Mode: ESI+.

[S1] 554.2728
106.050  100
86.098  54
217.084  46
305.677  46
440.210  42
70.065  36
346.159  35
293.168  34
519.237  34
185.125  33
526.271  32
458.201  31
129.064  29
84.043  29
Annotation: Precursor loses H2O + NH3 to 519.237. By mass alone: 106.050 C3H8NO3+, 86.098 C5H12N+, 70.065 C4H8N+. No confident formula. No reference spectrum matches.

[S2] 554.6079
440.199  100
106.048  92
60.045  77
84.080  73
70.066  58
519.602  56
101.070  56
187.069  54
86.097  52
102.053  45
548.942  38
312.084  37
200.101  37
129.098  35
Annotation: By mass alone: 101.070 C4H9N2O+, 86.097 C5H12N+, 84.080 C5H10N+, 70.066 C4H8N+, 60.045 C2H6NO+. No confident formula. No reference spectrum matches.

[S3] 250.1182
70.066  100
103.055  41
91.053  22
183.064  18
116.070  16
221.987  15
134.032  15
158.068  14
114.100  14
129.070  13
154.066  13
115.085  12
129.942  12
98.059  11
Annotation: By mass alone: 129.070 C10H9+, 116.070 C5H10NO2+, 115.085 C5H11N2O+, 103.055 C8H7+, 70.066 C4H8N+. Formula candidates: C12H16N3O3+ 0.48. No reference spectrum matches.

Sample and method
Sample origin: Homo sapiens
Acquired on: 6545 Q-TOF LC/MS
Project: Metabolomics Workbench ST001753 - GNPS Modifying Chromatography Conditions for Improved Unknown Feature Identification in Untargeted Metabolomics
